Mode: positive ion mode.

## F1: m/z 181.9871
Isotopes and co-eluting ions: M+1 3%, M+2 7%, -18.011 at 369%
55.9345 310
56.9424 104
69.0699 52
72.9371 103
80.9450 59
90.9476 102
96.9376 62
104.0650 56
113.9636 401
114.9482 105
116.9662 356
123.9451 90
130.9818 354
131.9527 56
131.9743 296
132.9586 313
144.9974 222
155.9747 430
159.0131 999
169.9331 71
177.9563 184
Reads as inorganic or metal-containing ion. tR 13.7 min. CE 40.

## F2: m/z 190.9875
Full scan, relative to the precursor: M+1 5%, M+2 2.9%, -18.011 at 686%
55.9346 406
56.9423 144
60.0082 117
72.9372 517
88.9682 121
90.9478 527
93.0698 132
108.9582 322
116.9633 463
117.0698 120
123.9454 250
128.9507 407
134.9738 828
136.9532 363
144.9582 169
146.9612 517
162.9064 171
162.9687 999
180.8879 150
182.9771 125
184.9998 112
Reads as inorganic or metal-containing ion. tR 13.7 min. CE 40.

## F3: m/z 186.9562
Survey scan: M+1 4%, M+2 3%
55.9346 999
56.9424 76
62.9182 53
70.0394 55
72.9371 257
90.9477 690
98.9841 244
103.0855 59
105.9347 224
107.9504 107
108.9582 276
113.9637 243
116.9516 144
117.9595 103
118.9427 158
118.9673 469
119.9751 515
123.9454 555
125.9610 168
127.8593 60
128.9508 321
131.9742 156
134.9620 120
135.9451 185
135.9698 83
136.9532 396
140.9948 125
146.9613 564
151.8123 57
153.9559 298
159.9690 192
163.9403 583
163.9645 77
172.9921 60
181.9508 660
Reads as inorganic or metal-containing ion. tR 13.7 min. CE 40.

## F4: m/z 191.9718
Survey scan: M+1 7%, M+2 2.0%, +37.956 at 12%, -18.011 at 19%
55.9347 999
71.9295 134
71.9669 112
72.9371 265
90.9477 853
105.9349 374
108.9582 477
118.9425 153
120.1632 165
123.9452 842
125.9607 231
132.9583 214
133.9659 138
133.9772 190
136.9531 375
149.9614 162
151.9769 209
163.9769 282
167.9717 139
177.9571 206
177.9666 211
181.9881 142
Reads as inorganic or metal-containing ion. tR 13.7 min. CE 40.

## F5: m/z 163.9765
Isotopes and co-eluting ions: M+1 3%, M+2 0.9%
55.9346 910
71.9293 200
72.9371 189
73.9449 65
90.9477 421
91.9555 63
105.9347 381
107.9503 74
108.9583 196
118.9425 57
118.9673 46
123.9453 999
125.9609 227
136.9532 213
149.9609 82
Reads as inorganic or metal-containing ion. tR 13.7 min. CE 40.

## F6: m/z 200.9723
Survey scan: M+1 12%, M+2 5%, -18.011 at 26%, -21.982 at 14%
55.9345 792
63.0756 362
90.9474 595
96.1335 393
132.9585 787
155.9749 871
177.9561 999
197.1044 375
Reads as inorganic or metal-containing ion. tR 13.7 min. CE 40.

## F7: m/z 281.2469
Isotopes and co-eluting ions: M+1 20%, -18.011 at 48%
55.0545 89 C4H7+
57.0700 81 C4H9+
67.0543 213 C5H7+
69.0699 266 C5H9+
74.9862 78
79.0541 89 C6H7+
81.0698 248 C6H9+
83.0854 257 C6H11+
93.0698 112 C7H9+
95.0853 337 C7H11+
97.1010 155 C7H13+
101.8795 76
105.0698 136 C8H9+
109.1010 155 C8H13+
111.1169 98 C8H15+
121.1011 132 C9H13+
125.1320 101 C9H17+
135.1167 108 C10H15+
147.1164 92 C11H15+
198.8990 96
208.8828 192
208.9459 94
213.8901 92
215.9009 82
226.8934 999
245.2257 258 C18H29+
253.8796 120
254.8877 276
261.1552 80
263.2357 253 C18H31O+
Ion formula C18H33O2+; adduct and structure open. tR 13.7 min. CE 40.

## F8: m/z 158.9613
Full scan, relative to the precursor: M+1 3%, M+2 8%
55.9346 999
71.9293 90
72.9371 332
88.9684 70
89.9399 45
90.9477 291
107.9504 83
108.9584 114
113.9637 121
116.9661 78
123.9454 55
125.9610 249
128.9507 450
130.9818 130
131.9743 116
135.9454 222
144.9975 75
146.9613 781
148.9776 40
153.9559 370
Reads as inorganic or metal-containing ion. tR 13.7 min. CE 40.

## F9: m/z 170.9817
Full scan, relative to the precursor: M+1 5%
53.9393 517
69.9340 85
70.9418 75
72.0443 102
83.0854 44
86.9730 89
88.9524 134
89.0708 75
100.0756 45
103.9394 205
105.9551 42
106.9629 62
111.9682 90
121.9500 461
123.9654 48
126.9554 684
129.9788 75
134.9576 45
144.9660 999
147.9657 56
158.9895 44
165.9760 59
Reads as inorganic or metal-containing ion. tR 13.7 min. CE 40.

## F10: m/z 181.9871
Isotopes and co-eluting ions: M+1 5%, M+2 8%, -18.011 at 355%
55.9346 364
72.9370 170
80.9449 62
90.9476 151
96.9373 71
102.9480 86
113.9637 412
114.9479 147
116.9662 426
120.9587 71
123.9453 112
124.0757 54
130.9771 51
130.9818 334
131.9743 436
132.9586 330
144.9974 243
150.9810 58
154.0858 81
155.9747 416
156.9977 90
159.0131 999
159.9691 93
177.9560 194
Reads as inorganic or metal-containing ion. tR 13.7 min. CE 40.

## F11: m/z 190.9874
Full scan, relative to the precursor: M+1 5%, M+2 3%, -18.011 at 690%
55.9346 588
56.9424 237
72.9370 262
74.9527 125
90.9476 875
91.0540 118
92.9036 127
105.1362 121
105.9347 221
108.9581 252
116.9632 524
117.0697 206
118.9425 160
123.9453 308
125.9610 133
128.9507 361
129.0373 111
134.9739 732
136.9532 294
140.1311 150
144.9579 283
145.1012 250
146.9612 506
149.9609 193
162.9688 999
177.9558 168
Reads as inorganic or metal-containing ion. tR 13.7 min. CE 40.

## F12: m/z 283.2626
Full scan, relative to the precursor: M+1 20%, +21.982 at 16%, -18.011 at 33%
55.0545 517 C4H7+
57.0701 824 C4H9+
67.0544 270 C5H7+
69.0699 999 C5H9+
71.0855 423 C5H11+
81.0698 677 C6H9+
83.0854 636 C6H11+
85.0065 155
85.1011 478 C6H13+
89.0596 834
93.0699 459 C7H9+
95.0854 615 C7H11+
97.1012 480 C7H13+
107.0851 224 C8H11+
109.1010 283 C8H13+
111.0711 164
111.0805 219 C7H11O+
128.0712 164
133.0857 428
135.1167 363 C10H15+
163.1479 180
169.0826 177
195.1734 196 C13H23O+
247.2415 339 C18H31+
265.2520 277 C18H33O+
Likely formula C18H34O2 ([M+H]+, ion C18H35O2+). tR 13.7 min. CE 40.

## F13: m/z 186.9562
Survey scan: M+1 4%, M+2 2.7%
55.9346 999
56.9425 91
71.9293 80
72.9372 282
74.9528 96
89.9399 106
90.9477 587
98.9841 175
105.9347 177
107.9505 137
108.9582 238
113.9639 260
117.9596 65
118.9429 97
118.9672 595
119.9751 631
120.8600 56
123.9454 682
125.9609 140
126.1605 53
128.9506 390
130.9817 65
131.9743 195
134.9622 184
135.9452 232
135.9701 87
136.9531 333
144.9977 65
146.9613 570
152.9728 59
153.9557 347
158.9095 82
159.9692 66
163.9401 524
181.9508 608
Reads as inorganic or metal-containing ion. tR 13.7 min. CE 40.

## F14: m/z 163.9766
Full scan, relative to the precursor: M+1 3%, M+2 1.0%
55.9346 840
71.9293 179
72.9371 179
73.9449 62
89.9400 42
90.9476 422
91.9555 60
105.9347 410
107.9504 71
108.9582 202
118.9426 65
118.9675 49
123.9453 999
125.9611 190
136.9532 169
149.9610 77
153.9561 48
Reads as inorganic or metal-containing ion. tR 13.8 min. CE 40.

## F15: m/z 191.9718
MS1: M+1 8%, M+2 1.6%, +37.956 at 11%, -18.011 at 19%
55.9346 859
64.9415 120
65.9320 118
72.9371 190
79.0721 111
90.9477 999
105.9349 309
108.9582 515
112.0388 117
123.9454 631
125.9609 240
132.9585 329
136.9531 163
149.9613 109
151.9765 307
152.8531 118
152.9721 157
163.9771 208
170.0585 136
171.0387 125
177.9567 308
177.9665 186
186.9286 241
Reads as inorganic or metal-containing ion. tR 13.8 min. CE 40.

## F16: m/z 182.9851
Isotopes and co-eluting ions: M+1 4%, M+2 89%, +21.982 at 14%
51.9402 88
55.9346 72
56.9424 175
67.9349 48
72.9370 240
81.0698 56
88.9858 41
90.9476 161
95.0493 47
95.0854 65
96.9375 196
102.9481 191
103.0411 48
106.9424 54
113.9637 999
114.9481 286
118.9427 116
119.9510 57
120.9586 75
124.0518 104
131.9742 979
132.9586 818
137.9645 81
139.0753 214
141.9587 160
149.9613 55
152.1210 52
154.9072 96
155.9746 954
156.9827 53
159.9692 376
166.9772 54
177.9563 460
Reads as inorganic or metal-containing ion. tR 13.8 min. CE 40.

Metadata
Sample origin: Homo sapiens
Acquired on: Thermo Q Exactive HF-X Orbitrap
Method: reversed phase C18, positive mode
Treatment: beta-glucan
Material: monocytes (cultured cells)
Sample: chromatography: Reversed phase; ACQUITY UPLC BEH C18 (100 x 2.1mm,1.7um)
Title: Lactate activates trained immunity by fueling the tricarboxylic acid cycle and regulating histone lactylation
